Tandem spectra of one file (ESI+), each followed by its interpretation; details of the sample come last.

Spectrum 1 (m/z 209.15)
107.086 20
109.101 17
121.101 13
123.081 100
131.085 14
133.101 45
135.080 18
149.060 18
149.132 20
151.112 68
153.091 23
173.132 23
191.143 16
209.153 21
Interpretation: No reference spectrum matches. Formula: undetermined. Retention time: 217 s.

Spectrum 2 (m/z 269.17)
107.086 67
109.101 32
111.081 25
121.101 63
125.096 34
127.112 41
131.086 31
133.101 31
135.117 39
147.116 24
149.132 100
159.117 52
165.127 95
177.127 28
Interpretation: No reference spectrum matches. Formula: undetermined. Low-mass fragments fit 135.117 C10H15+, 133.101 C10H13+, 127.112 C8H15O+, 125.096 C8H13O+, 111.081 C7H11O+, 109.101 C8H13+, 107.086 C8H11+. Retention time: 221 s.

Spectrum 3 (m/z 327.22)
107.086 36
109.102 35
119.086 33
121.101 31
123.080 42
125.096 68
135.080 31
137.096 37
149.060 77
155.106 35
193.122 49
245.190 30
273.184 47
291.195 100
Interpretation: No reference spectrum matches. Formula: undetermined. Low-mass fragments fit 137.096 C9H13O+, 135.080 C9H11O+, 125.096 C8H13O+, 123.080 C8H11O+, 119.086 C9H11+, 109.102 C8H13+, 107.086 C8H11+. Retention time: 220 s.

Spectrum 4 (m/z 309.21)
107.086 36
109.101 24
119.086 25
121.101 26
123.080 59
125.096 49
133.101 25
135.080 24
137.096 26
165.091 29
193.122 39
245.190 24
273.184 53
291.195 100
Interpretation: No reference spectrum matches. Formula: undetermined. Low-mass fragments fit 133.101 C10H13+, 119.086 C9H11+, 109.101 C8H13+, 107.086 C8H11+. Retention time: 231 s.

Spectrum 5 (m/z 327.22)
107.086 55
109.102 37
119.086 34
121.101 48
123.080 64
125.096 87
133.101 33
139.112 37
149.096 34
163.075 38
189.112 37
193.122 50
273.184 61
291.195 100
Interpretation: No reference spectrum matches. Formula: undetermined. Low-mass fragments fit 149.096 C10H13O+, 139.112 C9H15O+, 133.101 C10H13+, 125.096 C8H13O+, 123.080 C8H11O+, 119.086 C9H11+, 109.102 C8H13+, 107.086 C8H11+. Retention time: 229 s.

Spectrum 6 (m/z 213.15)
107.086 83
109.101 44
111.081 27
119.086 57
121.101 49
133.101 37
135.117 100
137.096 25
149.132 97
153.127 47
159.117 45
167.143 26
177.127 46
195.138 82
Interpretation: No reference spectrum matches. Formula: undetermined. Low-mass fragments fit 167.143 C11H19O+, 159.117 C12H15+, 153.127 C10H17O+, 149.132 C11H17+, 137.096 C9H13O+, 135.117 C10H15+, 111.081 C7H11O+, 109.101 C8H13+, 107.086 C8H11+. Retention time: 218 s.

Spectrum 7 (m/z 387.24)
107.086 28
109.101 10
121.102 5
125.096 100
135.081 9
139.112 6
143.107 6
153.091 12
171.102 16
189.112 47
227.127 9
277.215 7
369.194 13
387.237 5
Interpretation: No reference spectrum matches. Formula: undetermined. Low-mass fragments fit 171.102 C9H15O3+, 143.107 C8H15O2+, 139.112 C9H15O+, 135.081 C9H11O+, 125.096 C8H13O+, 109.101 C8H13+, 107.086 C8H11+. Retention time: 230 s.

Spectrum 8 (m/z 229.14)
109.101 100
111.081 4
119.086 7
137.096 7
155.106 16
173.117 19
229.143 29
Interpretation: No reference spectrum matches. Formula: undetermined. Low-mass fragments fit 173.117 C9H17O3+, 155.106 C9H15O2+. Retention time: 228 s.

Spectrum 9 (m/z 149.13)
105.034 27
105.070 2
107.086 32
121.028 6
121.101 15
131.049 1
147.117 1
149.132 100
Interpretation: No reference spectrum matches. Formula: undetermined. Retention time: 224 s.

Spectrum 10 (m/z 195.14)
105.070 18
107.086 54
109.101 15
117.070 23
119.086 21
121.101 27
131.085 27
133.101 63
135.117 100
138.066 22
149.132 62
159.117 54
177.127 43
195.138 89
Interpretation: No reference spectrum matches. Formula: undetermined. Low-mass fragments fit 109.101 C8H13+, 107.086 C8H11+, 105.070 C8H9+. Retention time: 216 s.

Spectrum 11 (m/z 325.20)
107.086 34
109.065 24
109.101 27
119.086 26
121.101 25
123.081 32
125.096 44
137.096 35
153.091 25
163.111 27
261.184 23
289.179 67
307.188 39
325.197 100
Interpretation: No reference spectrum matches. Formula: undetermined. Low-mass fragments fit 163.111 C11H15O+, 137.096 C9H13O+, 125.096 C8H13O+, 123.081 C8H11O+, 119.086 C9H11+, 109.101 C8H13+, 109.065 C7H9O+, 107.086 C8H11+. Retention time: 222 s.

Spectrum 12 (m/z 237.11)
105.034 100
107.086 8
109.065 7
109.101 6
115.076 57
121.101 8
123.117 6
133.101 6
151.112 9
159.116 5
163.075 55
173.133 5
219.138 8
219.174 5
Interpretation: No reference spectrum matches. Formula: undetermined. Low-mass fragments fit 151.112 C10H15O+, 133.101 C10H13+, 123.117 C9H15+, 115.076 C6H11O2+, 109.101 C8H13+, 109.065 C7H9O+, 107.086 C8H11+. Retention time: 222 s.

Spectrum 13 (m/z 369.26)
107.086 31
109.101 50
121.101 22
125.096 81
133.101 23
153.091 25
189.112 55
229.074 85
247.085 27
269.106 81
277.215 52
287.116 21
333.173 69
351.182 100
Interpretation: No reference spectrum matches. Formula: undetermined. Low-mass fragments fit 133.101 C10H13+, 125.096 C8H13O+, 109.101 C8H13+, 107.086 C8H11+. Retention time: 229 s.

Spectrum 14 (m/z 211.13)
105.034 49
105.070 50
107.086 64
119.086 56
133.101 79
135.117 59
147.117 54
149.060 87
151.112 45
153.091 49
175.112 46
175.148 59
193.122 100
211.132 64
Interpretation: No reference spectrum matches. Formula: undetermined. Retention time: 228 s.

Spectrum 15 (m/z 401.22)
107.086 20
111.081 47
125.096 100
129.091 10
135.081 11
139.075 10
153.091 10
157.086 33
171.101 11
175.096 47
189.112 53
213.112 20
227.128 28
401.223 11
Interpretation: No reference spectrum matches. Formula: undetermined. Low-mass fragments fit 171.101 C9H15O3+, 157.086 C8H13O3+, 135.081 C9H11O+, 129.091 C7H13O2+, 125.096 C8H13O+, 111.081 C7H11O+, 107.086 C8H11+. Retention time: 221 s.

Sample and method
The study covers: Homo sapiens, Felis catus
Instrument: qExactive
Study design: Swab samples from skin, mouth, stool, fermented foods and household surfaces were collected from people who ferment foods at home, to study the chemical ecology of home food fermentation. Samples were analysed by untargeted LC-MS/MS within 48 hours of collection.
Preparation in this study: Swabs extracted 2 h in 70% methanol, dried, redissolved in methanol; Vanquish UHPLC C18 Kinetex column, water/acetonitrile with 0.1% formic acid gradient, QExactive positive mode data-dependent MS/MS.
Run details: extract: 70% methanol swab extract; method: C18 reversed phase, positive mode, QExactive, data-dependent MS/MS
Dataset: Fermentation Festival Samples GNPS
